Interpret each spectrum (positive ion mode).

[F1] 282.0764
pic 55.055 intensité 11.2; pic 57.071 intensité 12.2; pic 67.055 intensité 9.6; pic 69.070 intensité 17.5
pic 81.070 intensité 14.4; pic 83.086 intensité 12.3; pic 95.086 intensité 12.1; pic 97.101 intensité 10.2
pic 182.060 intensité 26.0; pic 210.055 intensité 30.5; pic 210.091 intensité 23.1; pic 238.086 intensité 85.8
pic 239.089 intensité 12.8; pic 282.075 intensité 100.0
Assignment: Ion C16H12NO4+, likely [M+H]+ of C16H11NO4; structure open. It comes off at 31 s.

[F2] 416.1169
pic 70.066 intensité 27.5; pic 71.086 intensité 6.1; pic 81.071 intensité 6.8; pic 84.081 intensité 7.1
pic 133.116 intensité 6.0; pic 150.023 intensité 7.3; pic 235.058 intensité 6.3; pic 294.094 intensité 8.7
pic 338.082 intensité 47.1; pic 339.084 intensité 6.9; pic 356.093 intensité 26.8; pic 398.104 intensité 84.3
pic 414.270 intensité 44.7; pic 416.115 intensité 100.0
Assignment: The ion is C15H23NNaO11+. This ion alone may not settle the call. It comes off at 123 s.

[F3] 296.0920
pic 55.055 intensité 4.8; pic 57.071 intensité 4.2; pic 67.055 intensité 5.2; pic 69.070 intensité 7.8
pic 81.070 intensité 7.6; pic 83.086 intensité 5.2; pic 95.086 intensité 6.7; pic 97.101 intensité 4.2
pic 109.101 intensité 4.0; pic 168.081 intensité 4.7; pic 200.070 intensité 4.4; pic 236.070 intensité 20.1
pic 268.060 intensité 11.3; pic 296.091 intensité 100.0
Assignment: Tentative composition C17H14NO4+. It comes off at 125 s.

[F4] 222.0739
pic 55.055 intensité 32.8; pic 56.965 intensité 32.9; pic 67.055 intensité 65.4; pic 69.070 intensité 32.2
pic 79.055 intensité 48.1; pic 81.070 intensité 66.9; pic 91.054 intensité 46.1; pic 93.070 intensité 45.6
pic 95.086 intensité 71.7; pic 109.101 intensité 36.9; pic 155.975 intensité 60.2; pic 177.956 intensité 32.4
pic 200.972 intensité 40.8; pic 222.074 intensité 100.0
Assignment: Tentative composition C9H13NNaO4+. This ion alone may not settle the call. Estimated probability 0.80. It comes off at 48 s.

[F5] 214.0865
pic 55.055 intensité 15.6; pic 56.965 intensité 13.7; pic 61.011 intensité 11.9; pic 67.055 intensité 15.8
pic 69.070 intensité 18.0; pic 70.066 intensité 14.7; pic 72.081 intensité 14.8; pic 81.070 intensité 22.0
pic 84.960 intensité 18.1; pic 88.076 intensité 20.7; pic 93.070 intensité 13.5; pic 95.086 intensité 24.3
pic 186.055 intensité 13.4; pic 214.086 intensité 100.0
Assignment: Formula candidates: C13H12NO2+ (score 0.83, explains 62%). Neutral losses: C2H4 to 186.055. Low-mass fragments fit 88.076 C4H10NO+, 81.070 C6H9+, 67.055 C5H7+. It comes off at 98 s.

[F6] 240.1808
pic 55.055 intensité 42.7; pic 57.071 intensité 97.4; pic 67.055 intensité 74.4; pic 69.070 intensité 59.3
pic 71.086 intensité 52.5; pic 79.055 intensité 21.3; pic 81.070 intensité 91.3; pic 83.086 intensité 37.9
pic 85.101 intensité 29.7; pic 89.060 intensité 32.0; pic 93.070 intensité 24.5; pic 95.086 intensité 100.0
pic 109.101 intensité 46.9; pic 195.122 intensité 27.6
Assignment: Tentative composition C10H26NO5+. The call may need more than this one scan. Estimated probability 0.79. It comes off at 54 s.
Ranked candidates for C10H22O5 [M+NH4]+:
- 3,6,9,12-Tetraoxatetradecan-1-ol, CCOCCOCCOCCOCCO 53%
- none of these 47%

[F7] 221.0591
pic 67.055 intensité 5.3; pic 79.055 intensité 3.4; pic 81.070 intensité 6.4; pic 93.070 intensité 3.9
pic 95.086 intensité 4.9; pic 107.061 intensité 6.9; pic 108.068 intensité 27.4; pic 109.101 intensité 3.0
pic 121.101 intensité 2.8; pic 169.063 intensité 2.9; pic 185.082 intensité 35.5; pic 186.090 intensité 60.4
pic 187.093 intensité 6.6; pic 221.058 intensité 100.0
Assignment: Ion C10H10ClN4+, likely [M+H]+ of C10H9ClN4; structure open. A better scan would help confirm this. Estimated probability 0.91. It comes off at 71 s.
Ranked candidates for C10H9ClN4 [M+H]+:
- 4-N-(6-chloropyridazin-3-yl)benzene-1,4-diamine, Nc1ccc(Nc2ccc(Cl)nn2)cc1 26%
- 4-N-(5-chloropyrimidin-2-yl)benzene-1,4-diamine, Nc1ccc(Nc2ncc(Cl)cn2)cc1 4%
- Nc1ccc(Nc2nccc(Cl)n2)cc1 (in silico) 3%
- none of these 67%

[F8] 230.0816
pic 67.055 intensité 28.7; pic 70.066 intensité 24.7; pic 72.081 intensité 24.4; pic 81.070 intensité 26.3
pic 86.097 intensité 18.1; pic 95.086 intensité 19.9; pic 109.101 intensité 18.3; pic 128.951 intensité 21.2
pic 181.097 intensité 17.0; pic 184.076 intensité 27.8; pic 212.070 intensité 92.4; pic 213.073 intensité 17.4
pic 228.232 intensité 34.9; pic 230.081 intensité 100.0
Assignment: Neutral losses: H2O to 212.070, CH2O2 to 184.076. Low-mass fragments fit 81.070 C6H9+, 72.081 C4H10N+, 67.055 C5H7+. It comes off at 122 s.

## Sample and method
Mass spectrometer: Q Exactive Plus
Run details: method: C8 reverse phase, positive mode ddMS2, Q Exactive Plus; run type: standard
Title: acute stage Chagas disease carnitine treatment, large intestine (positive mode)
